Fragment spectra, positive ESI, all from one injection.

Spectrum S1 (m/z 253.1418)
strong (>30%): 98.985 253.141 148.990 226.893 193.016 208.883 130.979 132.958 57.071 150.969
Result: By mass alone: 57.071 C4H9+. Retention 12.5 min.

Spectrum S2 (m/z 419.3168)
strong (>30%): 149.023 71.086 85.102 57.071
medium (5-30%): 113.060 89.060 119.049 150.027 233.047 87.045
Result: By mass alone: 113.060 C6H9O2+, 89.060 C4H9O2+, 87.045 C4H7O2+, 85.102 C6H13+, 71.086 C5H11+. Often a marker: 89.060 (polyethylene glycol unit); isomers are possible. Retention 12.5 min.

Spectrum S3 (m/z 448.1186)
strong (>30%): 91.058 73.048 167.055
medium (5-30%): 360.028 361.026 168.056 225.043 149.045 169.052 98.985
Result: By mass alone: 169.052 C9H5N4+. Retention 12.8 min.

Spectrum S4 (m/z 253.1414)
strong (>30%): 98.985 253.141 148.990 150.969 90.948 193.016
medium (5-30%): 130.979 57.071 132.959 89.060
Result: By mass alone: 89.060 C4H9O2+. Often a marker: 89.060 (polyethylene glycol unit); isomers are possible. Retention 12.7 min.

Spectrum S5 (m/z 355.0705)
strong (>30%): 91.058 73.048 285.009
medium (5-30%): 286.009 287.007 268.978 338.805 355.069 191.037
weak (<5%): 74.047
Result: Reads as siloxane background ion. Estimated probability 0.95. Retention 12.7 min.

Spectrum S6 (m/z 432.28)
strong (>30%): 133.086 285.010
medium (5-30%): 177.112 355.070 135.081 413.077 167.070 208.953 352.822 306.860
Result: By mass alone: 135.081 C9H11O+, 133.086 C6H13O3+. Often a marker: 133.086 (polyethylene glycol unit); isomers are possible. Retention 12.8 min.

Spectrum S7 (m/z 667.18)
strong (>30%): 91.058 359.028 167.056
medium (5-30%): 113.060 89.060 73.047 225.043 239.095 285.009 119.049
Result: By mass alone: 113.060 C6H9O2+, 89.060 C4H9O2+. Often a marker: 89.060 (polyethylene glycol unit); isomers are possible. Retention 12.6 min.

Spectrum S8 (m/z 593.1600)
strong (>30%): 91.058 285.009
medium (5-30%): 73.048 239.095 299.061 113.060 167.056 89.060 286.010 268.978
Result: By mass alone: 113.060 C6H9O2+, 89.060 C4H9O2+. Often a marker: 89.060 (polyethylene glycol unit); isomers are possible. Retention 12.7 min.

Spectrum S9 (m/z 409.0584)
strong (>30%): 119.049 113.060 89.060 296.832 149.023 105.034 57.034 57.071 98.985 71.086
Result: By mass alone: 113.060 C6H9O2+, 89.060 C4H9O2+, 71.086 C5H11+. Often a marker: 89.060 (polyethylene glycol unit); isomers are possible. Retention 12.6 min.

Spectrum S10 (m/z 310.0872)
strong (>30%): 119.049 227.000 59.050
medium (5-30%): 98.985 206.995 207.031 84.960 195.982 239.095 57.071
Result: Probably not a sample metabolite as such: iron adduct ion, FeC11H25NO3Cl+. Estimated probability 0.75. Retention 12.8 min.

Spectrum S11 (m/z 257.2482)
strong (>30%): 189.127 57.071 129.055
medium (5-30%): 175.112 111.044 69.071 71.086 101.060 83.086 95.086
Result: By mass alone: 101.060 C5H9O2+, 83.086 C6H11+, 71.086 C5H11+, 69.071 C5H9+. Retention 12.5 min.

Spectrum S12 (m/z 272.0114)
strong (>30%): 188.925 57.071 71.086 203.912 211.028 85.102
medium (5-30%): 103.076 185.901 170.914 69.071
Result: By mass alone: 71.086 C5H11+, 69.071 C5H9+, 57.071 C4H9+. Retention 12.8 min.

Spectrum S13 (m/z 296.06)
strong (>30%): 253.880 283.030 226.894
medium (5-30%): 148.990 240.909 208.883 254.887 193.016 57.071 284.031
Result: By mass alone: 57.071 C4H9+. Retention 12.6 min.

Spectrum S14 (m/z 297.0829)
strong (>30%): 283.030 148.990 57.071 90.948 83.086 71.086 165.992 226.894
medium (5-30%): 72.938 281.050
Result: By mass alone: 83.086 C6H11+, 71.086 C5H11+, 57.071 C4H9+. Retention 12.7 min.

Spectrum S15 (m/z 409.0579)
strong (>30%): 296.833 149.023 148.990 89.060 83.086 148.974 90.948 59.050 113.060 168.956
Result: By mass alone: 113.060 C6H9O2+, 89.060 C4H9O2+, 83.086 C6H11+, 59.050 C3H7O+. Often a marker: 89.060 (polyethylene glycol unit); isomers are possible. Retention 12.8 min.

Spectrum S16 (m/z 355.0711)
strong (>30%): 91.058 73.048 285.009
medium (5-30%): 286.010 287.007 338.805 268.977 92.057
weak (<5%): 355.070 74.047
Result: Reads as siloxane background ion. Estimated probability 0.95. Retention 12.6 min.

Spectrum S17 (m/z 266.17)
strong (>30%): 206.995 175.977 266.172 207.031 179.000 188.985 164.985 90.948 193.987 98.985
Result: No confident match or formula. Retention 12.5 min.

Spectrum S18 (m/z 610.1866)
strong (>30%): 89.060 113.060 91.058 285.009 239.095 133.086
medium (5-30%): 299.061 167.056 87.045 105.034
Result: By mass alone: 133.086 C6H13O3+, 113.060 C6H9O2+, 89.060 C4H9O2+, 87.045 C4H7O2+. Often a marker: 133.086 (polyethylene glycol unit), 89.060 (polyethylene glycol unit); isomers are possible. Retention 12.5 min.

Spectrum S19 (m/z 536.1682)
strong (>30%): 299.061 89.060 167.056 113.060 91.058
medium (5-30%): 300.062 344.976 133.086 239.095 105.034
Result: Reads as siloxane background ion. This scan alone may not settle the call. Estimated probability 0.92. Retention 12.8 min.

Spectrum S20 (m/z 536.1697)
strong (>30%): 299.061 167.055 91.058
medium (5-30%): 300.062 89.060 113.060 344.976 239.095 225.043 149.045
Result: Reads as siloxane background ion. Estimated probability 0.95. Retention 12.6 min.

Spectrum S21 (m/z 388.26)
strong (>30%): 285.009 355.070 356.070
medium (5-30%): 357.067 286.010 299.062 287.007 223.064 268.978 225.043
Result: Reads as siloxane background ion. Estimated probability 0.95. Retention 12.5 min.

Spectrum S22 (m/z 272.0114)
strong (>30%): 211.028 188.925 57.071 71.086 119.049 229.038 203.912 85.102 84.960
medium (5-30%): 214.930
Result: By mass alone: 71.086 C5H11+, 57.071 C4H9+. Retention 12.5 min.

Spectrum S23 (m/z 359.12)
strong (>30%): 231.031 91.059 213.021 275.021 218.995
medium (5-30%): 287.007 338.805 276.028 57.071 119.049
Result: Not annotated. Retention 12.6 min.

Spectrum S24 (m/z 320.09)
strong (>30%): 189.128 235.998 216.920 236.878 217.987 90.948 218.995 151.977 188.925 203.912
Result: Probably not a sample metabolite as such: iron adduct ion, FeC10H22N3O5+. Estimated probability 0.60. Retention 12.8 min.

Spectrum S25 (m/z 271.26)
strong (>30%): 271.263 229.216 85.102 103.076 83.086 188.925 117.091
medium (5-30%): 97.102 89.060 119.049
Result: No confident match or formula. Retention 12.6 min.

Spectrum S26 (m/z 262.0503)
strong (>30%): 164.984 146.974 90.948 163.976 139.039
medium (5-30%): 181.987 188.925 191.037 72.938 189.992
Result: Reads as inorganic or metal-containing ion. Estimated probability 0.80. Retention 12.7 min.

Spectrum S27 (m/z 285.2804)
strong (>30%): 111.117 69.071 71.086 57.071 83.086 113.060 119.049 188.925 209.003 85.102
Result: By mass alone: 111.117 C8H15+, 85.102 C6H13+, 83.086 C6H11+, 71.086 C5H11+, 69.071 C5H9+. Retention 12.6 min.

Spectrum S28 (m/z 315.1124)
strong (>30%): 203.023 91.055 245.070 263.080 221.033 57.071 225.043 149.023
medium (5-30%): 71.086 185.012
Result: Reads as metal adduct ion. Estimated probability 0.51. Retention 12.8 min.

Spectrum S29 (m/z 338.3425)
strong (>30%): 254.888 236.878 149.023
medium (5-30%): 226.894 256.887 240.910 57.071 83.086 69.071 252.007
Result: By mass alone: 83.086 C6H11+, 69.071 C5H9+. Retention 12.8 min.

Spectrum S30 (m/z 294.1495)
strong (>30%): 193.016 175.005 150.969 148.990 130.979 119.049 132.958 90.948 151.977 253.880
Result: Unknown. Retention 12.5 min.

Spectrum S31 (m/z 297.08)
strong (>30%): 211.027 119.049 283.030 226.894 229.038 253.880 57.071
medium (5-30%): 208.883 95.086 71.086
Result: By mass alone: 95.086 C7H11+, 71.086 C5H11+, 57.071 C4H9+. Retention 12.5 min.

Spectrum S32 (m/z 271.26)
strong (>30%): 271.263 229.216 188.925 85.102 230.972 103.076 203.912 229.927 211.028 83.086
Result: Unassigned. Retention 12.8 min.

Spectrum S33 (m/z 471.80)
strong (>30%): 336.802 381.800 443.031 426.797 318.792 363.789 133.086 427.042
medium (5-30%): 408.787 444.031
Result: Reads as inorganic or metal-containing ion. Estimated probability 0.65. Retention 12.5 min.

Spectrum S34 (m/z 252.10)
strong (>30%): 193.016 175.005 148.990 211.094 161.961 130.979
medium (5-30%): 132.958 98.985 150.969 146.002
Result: Probably not a sample metabolite as such: iron adduct ion, FeC7H22N3O3+. Estimated probability 0.85. Retention 12.8 min.

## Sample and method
Sample origin: Theonella swinhoei
Instrument: Q Exactive
Preparation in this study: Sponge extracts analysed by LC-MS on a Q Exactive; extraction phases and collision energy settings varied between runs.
Study: Theonella swinhoei (white chemotype)
